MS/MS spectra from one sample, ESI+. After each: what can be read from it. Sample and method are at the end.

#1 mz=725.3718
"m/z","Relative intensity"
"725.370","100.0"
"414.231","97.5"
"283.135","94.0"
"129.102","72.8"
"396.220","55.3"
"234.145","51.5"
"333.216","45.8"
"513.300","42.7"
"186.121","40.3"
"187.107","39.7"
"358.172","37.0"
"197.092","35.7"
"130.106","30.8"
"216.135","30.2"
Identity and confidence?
Low-mass fragments fit 129.102 C6H13N2O+. Retention time: 3.0 min.

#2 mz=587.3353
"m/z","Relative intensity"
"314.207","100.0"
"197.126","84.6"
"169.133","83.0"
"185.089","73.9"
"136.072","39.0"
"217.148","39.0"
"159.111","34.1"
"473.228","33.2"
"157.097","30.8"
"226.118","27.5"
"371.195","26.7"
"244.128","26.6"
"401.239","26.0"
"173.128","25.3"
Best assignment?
No annotation. Retention time: 3.3 min.

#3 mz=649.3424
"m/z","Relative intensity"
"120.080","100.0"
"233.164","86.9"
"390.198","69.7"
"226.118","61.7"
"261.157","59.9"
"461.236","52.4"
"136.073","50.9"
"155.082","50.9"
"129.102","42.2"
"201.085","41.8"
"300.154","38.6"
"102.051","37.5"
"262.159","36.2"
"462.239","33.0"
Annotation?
Low-mass fragments fit 129.102 C6H13N2O+, 120.080 C8H10N+. Retention time: 3.9 min.

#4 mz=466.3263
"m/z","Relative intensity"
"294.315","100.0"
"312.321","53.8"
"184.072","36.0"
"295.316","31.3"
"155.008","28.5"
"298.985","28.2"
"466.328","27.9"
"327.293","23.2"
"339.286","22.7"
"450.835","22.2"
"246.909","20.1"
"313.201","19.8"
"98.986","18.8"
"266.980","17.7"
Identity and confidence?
Tentative composition C23H49NO6P+. This scan alone may not settle the call. Retention time: 9.8 min.

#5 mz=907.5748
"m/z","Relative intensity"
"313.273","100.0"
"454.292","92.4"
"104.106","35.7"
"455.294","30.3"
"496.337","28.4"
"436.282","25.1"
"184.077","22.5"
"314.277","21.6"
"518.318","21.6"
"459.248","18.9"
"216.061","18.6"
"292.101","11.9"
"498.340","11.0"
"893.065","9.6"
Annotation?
Tentative composition C42H89N2O14P2+. Retention time: 8.6 min.
Peaks:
104.106 C5H14NO+
216.061 C5H15NO6P+
313.273 C19H37O3+

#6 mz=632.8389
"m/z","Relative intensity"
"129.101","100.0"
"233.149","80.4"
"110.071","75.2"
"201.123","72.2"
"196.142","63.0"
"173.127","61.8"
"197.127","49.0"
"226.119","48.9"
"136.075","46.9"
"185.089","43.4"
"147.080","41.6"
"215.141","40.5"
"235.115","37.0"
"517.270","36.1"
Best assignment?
Unknown. Retention time: 4.4 min.

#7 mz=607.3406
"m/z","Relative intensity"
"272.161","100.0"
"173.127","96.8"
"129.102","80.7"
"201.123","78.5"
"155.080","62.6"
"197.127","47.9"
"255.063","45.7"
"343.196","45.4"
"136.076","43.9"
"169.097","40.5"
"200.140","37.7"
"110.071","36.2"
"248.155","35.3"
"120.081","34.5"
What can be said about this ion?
Low-mass fragments fit 120.081 C8H10N+. Retention time: 4.1 min.

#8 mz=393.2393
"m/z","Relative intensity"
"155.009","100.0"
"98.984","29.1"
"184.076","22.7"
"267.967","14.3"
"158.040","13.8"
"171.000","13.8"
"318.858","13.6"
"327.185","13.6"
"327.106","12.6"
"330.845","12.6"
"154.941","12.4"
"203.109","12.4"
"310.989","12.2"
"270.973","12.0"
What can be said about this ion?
Tentative composition C19H38O6P+. Much of the strong signal is not assigned to this ion. Retention time: 9.2 min.

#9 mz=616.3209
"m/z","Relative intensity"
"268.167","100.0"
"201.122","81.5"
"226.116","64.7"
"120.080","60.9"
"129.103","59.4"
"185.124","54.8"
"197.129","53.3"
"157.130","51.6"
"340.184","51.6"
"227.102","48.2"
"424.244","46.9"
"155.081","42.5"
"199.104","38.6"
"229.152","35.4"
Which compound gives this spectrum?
Low-mass fragments fit 129.103 C6H13N2O+, 120.080 C8H10N+. Retention time: 4.8 min.

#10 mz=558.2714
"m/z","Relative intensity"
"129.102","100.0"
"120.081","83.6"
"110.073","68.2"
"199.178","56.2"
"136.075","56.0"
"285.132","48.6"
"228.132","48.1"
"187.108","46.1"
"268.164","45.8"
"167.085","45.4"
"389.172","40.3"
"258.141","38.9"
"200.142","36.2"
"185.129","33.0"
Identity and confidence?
Low-mass fragments fit 120.081 C8H10N+. Retention time: 4.4 min.

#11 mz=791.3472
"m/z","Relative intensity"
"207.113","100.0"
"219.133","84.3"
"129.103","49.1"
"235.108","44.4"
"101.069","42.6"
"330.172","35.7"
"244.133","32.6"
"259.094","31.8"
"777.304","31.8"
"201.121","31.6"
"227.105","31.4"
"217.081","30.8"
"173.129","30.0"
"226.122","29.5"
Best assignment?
Low-mass fragments fit 129.103 C6H13N2O+, 101.069 C4H9N2O+. Retention time: 4.3 min.

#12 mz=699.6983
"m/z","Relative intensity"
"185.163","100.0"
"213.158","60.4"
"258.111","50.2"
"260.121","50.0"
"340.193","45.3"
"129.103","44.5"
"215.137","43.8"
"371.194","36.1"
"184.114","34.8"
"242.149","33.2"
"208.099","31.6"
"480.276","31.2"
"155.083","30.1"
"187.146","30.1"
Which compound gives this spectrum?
Formula candidates: C43H91N2O4+, score 0.11. Retention time: 4.9 min.

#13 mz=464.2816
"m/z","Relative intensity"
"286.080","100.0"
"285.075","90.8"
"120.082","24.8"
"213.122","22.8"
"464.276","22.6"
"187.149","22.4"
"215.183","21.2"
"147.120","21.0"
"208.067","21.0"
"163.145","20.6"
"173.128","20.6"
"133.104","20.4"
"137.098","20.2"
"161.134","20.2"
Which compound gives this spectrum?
No confident match or formula. Retention time: 5.4 min.

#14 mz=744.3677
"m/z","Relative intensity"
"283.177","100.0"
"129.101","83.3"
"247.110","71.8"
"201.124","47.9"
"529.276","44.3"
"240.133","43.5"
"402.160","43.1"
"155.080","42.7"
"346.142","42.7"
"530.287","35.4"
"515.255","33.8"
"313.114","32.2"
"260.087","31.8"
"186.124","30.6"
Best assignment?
No annotation. Retention time: 4.5 min.

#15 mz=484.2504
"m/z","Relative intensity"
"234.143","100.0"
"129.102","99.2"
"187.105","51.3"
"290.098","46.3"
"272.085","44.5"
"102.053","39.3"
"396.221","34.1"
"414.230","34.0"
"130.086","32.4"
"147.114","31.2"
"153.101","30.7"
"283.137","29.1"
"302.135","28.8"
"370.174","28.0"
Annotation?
Low-mass fragments fit 130.086 C6H12NO2+. Retention time: 3.0 min.

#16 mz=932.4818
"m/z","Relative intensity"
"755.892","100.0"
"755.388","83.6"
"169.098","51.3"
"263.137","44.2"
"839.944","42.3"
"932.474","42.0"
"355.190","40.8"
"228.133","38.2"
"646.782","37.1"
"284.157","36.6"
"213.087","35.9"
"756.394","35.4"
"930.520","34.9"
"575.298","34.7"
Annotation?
Unknown. Retention time: 4.7 min.

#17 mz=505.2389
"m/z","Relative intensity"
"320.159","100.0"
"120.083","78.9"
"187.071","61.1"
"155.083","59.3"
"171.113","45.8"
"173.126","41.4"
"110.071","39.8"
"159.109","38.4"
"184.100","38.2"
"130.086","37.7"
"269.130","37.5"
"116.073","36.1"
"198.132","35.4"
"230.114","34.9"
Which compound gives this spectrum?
Low-mass fragments fit 130.086 C6H12NO2+. Retention time: 3.1 min.

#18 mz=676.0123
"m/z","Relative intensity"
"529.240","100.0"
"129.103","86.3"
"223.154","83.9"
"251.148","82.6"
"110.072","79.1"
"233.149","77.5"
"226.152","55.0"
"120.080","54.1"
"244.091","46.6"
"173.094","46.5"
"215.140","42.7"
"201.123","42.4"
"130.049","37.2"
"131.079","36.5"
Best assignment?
Low-mass fragments fit 120.080 C8H10N+. Retention time: 4.5 min.

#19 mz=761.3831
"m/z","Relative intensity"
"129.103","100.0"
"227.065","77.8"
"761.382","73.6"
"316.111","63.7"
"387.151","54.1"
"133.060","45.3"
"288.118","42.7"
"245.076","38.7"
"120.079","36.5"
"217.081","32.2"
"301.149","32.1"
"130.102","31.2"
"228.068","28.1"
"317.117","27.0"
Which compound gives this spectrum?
Low-mass fragments fit 129.103 C6H13N2O+. Retention time: 4.2 min.

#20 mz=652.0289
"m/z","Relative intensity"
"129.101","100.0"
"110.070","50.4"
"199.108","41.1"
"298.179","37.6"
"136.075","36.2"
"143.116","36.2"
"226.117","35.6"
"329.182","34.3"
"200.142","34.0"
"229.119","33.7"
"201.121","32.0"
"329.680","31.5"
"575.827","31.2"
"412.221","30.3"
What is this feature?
No confident match or formula. Retention time: 4.3 min.

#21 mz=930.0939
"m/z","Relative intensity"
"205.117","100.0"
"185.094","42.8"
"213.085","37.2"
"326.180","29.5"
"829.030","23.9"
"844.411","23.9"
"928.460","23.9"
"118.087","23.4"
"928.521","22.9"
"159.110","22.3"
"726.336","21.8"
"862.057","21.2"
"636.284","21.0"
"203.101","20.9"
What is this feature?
Low-mass fragments fit 118.087 C5H12NO2+. Retention time: 3.4 min.

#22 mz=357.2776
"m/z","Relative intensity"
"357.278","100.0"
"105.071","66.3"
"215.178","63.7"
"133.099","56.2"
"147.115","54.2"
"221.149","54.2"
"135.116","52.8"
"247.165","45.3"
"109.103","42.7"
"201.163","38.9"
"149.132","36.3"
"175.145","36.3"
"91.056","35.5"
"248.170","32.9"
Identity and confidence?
Ion formula C24H37O2+; adduct and structure open. Much of the strong signal is not assigned to this ion. Retention time: 7.9 min.

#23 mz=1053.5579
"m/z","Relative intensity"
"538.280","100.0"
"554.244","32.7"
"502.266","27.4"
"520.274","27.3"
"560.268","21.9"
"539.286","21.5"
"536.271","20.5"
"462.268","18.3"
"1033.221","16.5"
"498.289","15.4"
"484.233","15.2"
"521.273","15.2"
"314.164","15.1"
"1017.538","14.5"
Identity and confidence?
Precursor loses 2 H2O to 1017.538. Retention time: 6.1 min.

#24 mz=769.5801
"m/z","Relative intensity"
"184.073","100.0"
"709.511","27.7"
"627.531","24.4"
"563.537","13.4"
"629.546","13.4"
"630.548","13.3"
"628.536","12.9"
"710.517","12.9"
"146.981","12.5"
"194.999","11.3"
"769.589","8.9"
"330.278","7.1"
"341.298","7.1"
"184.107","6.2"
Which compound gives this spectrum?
Tentative composition C43H82N2O7P+. This ion alone may not settle the call. Retention time: 12.0 min.
Peaks:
184.073 C5H15NO4P+
330.278 C22H36NO+
709.511 C41H74O7P+ loss of C2H8N2
769.589 C43H82N2O7P+ precursor

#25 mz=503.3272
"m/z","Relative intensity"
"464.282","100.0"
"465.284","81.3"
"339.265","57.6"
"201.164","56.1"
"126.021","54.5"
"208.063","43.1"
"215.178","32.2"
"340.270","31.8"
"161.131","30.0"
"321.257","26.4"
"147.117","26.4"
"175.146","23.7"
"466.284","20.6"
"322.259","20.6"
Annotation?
Low-mass fragments fit 147.117 C11H15+. Retention time: 6.3 min.

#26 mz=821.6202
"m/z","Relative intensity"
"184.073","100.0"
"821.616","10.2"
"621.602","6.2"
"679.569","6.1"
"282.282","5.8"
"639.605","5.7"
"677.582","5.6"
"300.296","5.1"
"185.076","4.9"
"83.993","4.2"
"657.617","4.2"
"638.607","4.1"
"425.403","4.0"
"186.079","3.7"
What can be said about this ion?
A weak lead: PC O-40:6, C48H86NO7P, [M+H]+. The selected precursor is its M+1 isotope peak. Retention time: 13.9 min.

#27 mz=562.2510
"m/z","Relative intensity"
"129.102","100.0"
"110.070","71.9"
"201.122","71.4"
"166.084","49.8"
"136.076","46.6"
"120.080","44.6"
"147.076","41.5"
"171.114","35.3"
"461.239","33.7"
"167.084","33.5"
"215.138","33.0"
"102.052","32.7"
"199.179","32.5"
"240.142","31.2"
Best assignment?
Low-mass fragments fit 136.076 C8H10NO+, 120.080 C8H10N+. Retention time: 3.8 min.

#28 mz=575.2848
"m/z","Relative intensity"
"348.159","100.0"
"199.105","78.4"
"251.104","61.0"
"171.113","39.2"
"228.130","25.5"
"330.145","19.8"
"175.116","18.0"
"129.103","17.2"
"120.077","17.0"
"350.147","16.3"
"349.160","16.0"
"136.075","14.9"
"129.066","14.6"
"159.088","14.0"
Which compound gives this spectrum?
Unknown. Retention time: 3.3 min.

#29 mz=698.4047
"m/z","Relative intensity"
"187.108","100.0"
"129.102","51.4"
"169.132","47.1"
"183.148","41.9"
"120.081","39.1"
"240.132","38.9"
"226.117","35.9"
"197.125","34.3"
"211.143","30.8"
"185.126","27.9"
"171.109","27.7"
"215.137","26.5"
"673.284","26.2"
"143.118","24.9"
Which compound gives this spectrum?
Low-mass fragments fit 143.118 C7H15N2O+, 129.102 C6H13N2O+, 120.081 C8H10N+. Retention time: 4.7 min.

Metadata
Source: Mus musculus
Acquired on: maXis
Preparation in this study: Aqueous and organic extraction fractions; LC-MS on a Bruker maXis QTOF.
Extract: aqueous
Study: Mouse dataset
Tags: Mouse
